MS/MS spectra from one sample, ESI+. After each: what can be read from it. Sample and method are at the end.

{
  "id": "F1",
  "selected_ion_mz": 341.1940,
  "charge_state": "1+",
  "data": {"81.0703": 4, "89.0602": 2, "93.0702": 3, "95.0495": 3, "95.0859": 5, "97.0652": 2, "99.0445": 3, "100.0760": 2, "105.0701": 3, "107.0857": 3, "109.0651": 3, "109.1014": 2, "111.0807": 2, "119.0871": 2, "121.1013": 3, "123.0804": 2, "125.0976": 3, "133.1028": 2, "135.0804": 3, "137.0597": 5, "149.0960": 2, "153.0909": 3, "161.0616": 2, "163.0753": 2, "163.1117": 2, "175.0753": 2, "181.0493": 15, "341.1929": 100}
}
C16H30NaO6+; most likely C16H30O6 as [M+Na]+. No structure assigned. Class: Fatty Acyls. Another ion of the same compound would help confirm this. Retention time: 227 s.
Fragment ions: 341.1929 C16H30NaO6+ precursor; 175.0753 C11H11O2+; 163.1117 C11H15O+; 163.0753 C10H11O2+; 153.0909 C9H13O2+; 149.0960 C10H13O+; 137.0597 C8H9O2+; 135.0804 C9H11O+; 123.0804 C8H11O+; 121.1013 C9H13+; 111.0807 C7H11O+; 109.1014 C8H13+; 109.0651 C7H9O+; 107.0857 C8H11+; 105.0701 C8H9+; 99.0445 C5H7O2+; 97.0652 C6H9O+; 95.0859 C7H11+; 95.0495 C6H7O+; 93.0702 C7H9+; 89.0602 C4H9O2+; 81.0703 C6H9+

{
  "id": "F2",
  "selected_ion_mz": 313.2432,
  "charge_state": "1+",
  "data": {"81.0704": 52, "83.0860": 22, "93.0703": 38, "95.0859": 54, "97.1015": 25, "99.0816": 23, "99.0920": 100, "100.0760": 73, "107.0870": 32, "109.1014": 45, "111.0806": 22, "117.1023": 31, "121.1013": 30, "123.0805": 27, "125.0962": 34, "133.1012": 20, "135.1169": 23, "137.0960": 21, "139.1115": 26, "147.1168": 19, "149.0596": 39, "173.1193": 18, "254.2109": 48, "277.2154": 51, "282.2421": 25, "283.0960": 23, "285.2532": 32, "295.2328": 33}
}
Mass differences fit H2O to 295.2328. Small ions: 111.0806 C7H11O+, 109.1014 C8H13+, 100.0760 C5H10NO+, 99.0920 C5H11N2+, 97.1015 C7H13+, 95.0859 C7H11+, 93.0703 C7H9+, 83.0860 C6H11+, 81.0704 C6H9+. No confident formula. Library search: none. Retention time: 230 s.

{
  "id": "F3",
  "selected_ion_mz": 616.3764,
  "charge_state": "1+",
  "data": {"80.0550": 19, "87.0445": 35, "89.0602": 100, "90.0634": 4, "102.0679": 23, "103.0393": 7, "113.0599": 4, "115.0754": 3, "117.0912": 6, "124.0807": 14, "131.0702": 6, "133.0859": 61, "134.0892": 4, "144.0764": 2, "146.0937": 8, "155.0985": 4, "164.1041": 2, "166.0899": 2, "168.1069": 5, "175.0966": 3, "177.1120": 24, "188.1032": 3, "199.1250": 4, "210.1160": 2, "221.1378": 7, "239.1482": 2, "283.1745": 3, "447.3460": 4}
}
Small ions: 117.0912 C6H13O2+, 103.0393 C4H7O3+, 89.0602 C4H9O2+, 87.0445 C4H7O2+. No confident formula. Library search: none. Retention time: 232 s.

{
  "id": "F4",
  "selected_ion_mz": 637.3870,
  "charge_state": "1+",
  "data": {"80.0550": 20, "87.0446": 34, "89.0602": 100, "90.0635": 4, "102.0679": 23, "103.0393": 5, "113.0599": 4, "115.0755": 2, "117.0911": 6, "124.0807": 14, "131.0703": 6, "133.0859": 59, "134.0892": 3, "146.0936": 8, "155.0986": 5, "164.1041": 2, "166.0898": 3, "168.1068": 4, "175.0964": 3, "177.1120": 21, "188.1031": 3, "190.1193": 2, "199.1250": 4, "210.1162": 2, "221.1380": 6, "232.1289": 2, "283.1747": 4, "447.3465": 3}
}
Small ions: 117.0911 C6H13O2+, 103.0393 C4H7O3+, 89.0602 C4H9O2+, 87.0446 C4H7O2+. No confident formula. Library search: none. Retention time: 232 s.

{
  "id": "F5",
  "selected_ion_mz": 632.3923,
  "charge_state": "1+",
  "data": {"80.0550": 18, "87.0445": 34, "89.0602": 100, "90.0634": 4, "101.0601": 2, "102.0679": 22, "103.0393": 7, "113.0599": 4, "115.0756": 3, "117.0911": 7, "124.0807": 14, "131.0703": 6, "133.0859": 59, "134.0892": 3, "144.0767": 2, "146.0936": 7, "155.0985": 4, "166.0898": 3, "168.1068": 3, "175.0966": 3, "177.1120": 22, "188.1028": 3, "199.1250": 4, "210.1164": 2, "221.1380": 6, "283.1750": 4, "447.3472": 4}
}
Small ions: 117.0911 C6H13O2+, 103.0393 C4H7O3+, 89.0602 C4H9O2+, 87.0445 C4H7O2+. No confident formula. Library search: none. Retention time: 232 s.

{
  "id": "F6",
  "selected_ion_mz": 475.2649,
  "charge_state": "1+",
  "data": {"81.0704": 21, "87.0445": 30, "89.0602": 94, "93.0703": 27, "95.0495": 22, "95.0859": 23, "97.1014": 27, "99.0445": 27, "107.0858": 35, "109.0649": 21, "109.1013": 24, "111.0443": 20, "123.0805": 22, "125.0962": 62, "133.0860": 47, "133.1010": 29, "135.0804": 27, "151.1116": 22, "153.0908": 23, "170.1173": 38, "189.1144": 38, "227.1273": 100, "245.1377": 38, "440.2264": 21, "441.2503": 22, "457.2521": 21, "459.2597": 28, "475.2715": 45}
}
Ranked ion formulas (unconfirmed): C22H39N2O9+ 0.69. If right, neutral C22H38N2O9, [M+H]+. Under C22H39N2O9+: fragments: 440.2264 C22H34NO8+, 245.1377 C12H21O5+, 227.1273 C12H19O4+, 170.1173 C9H16NO2+, 153.0908 C9H13O2+, 151.1116 C10H15O+, 135.0804 C9H11O+, 125.0962 C8H13O+, 123.0805 C8H11O+, 111.0443 C6H7O2+, 109.1013 C8H13+, 109.0649 C7H9O+, 107.0858 C8H11+, 99.0445 C5H7O2+, 97.1014 C7H13+, 95.0859 C7H11+, 95.0495 C6H7O+, 93.0703 C7H9+, 89.0602 C4H9O2+, 87.0445 C4H7O2+, 81.0704 C6H9+. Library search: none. Retention time: 233 s.

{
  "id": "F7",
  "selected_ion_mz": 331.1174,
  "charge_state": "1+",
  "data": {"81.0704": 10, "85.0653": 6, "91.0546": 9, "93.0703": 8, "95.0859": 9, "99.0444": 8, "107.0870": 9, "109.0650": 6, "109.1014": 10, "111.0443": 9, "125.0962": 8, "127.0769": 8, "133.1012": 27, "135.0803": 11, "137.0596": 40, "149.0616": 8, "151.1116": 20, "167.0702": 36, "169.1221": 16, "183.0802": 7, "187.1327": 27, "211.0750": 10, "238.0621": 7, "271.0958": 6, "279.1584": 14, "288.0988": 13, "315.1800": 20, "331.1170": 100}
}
C18H19O6+; most likely C18H18O6 as [M+H]+. No structure assigned. Retention time: 234 s.
Fragment ions: 331.1170 C18H19O6+ precursor; 288.0988 C16H16O5+•; 271.0958 C16H15O4+ (loss of C2H4O2); 238.0621 C15H10O3+•; 211.0750 C14H11O2+; 183.0802 C13H11O+; 167.0702 C9H11O3+; 151.1116 C10H15O+; 137.0596 C8H9O2+; 135.0803 C9H11O+; 125.0962 C8H13O+; 111.0443 C6H7O2+; 109.1014 C8H13+; 109.0650 C7H9O+; 99.0444 C5H7O2+; 95.0859 C7H11+; 93.0703 C7H9+; 91.0546 C7H7+; 85.0653 C5H9O+; 81.0704 C6H9+

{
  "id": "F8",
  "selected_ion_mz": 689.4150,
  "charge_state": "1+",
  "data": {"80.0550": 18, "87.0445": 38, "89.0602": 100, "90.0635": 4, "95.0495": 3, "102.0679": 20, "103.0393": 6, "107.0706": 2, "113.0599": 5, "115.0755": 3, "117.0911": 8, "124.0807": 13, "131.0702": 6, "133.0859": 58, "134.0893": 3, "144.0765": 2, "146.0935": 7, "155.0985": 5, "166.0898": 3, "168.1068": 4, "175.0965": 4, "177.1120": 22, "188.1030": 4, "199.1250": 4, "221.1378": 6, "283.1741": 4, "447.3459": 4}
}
Small ions: 117.0911 C6H13O2+, 113.0599 C6H9O2+, 103.0393 C4H7O3+, 89.0602 C4H9O2+, 87.0445 C4H7O2+. No confident formula. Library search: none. Retention time: 235 s.

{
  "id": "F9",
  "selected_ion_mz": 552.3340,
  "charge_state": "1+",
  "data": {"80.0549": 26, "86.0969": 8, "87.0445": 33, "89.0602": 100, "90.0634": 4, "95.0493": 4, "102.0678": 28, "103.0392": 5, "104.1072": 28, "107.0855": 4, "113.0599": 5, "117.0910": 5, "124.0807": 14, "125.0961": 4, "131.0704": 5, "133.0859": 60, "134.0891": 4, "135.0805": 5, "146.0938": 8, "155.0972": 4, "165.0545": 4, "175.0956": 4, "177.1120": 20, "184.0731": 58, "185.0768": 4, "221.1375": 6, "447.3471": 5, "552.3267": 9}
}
Ranked ion formulas (unconfirmed): C30H50NO6S+ 0.59. Under C30H50NO6S+: fragment formulas: 447.3471 C28H47O4+, 165.0545 C9H9O3+, 135.0805 C9H11O+, 131.0704 C6H11O3+, 125.0961 C8H13O+, 117.0910 C6H13O2+, 113.0599 C6H9O2+, 104.1072 C5H14NO+, 103.0392 C4H7O3+, 95.0493 C6H7O+, 87.0445 C4H7O2+, 86.0969 C5H12N+. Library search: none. Retention time: 235 s.

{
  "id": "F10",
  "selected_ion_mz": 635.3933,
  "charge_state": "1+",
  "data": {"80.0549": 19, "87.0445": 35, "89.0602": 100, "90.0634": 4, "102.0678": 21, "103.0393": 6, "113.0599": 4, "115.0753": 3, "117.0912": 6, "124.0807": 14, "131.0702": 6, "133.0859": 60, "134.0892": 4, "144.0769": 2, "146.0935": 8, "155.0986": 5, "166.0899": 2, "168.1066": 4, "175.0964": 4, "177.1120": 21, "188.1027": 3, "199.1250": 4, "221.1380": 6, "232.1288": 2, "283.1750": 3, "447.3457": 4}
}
Small ions: 117.0912 C6H13O2+, 103.0393 C4H7O3+, 89.0602 C4H9O2+, 87.0445 C4H7O2+. No confident formula. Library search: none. Retention time: 236 s.

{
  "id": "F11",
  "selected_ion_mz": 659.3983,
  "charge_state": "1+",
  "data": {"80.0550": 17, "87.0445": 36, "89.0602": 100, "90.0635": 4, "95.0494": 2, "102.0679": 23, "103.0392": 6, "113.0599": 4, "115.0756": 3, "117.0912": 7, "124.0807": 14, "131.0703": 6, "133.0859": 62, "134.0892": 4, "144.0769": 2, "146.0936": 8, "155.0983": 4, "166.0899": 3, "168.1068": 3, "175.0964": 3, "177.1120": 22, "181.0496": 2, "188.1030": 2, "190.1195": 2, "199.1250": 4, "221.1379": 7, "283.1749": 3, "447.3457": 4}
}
Small ions: 117.0912 C6H13O2+, 103.0392 C4H7O3+, 89.0602 C4H9O2+, 87.0445 C4H7O2+. No confident formula. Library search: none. Retention time: 236 s.

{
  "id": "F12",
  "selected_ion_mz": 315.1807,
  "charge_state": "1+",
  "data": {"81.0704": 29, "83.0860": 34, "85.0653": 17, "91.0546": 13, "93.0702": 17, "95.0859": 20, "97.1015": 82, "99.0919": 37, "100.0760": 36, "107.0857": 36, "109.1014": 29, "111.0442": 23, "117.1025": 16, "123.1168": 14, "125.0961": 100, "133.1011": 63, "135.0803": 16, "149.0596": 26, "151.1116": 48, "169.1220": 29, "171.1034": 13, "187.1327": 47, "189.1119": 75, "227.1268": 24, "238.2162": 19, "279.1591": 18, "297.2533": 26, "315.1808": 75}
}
Ion formula probably C16H27O6+. A better scan would help confirm this. Retention time: 236 s.
Fragment ions: 315.1808 C16H27O6+ precursor; 279.1591 C16H23O4+ (loss of 2 H2O); 189.1119 C9H17O4+; 187.1327 C10H19O3+; 169.1220 C10H17O2+; 151.1116 C10H15O+; 149.0596 C9H9O2+; 135.0803 C9H11O+; 125.0961 C8H13O+; 123.1168 C9H15+; 111.0442 C6H7O2+; 109.1014 C8H13+; 107.0857 C8H11+; 97.1015 C7H13+; 95.0859 C7H11+; 93.0702 C7H9+; 91.0546 C7H7+; 85.0653 C5H9O+; 83.0860 C6H11+; 81.0704 C6H9+

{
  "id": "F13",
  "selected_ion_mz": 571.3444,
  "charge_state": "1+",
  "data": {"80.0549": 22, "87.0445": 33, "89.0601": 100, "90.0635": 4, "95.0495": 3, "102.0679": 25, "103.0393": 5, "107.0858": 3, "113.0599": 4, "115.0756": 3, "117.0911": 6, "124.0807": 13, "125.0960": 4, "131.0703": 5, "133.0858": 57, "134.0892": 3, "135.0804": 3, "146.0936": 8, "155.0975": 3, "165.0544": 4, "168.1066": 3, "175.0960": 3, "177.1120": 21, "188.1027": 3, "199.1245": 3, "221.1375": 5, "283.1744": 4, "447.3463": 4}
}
Ion formula probably C26H47N6O8+. The call may need more than this one scan. Retention time: 236 s.
Fragment ions: 177.1120 C8H17O4+; 165.0544 C9H9O3+; 131.0703 C6H11O3+; 117.0911 C6H13O2+; 103.0393 C4H7O3+; 89.0601 C4H9O2+; 87.0445 C4H7O2+
Candidates for C26H46N6O8 [M+H]+, with the chance of each: CC(C)C(N)C(=O)NC(C(=O)NC(CCC(=O)O)C(=O)N1CCCC1C(=O)NC(CCCCN)C(=O)O)C(C)C (in silico), p=12%; other, p=88%

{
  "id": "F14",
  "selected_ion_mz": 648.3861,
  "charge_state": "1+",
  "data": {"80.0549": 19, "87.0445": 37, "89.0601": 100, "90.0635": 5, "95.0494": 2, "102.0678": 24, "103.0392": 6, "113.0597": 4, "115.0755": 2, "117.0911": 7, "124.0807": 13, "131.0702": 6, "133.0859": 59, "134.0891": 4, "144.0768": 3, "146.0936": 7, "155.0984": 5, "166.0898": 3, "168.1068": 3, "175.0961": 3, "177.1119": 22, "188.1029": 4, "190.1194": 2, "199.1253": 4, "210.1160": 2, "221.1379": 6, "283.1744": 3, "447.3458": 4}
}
Small ions: 117.0911 C6H13O2+, 103.0392 C4H7O3+, 89.0601 C4H9O2+, 87.0445 C4H7O2+. No confident formula. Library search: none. Retention time: 237 s.

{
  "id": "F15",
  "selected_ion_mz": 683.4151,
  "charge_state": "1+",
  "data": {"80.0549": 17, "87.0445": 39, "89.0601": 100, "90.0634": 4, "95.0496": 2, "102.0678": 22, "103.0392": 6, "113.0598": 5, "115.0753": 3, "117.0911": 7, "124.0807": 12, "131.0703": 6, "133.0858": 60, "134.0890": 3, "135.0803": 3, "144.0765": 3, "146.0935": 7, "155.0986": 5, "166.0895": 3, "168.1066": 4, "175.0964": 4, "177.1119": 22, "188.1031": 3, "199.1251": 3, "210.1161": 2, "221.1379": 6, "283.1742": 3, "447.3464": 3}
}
Small ions: 117.0911 C6H13O2+, 113.0598 C6H9O2+, 103.0392 C4H7O3+, 89.0601 C4H9O2+, 87.0445 C4H7O2+. No confident formula. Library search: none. Retention time: 237 s.

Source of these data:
Source given for the study: environmental samples
Acquired on: Q Exactive
Run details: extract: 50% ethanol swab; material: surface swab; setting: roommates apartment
Dataset: MS Human Habitat Group 4
Accession: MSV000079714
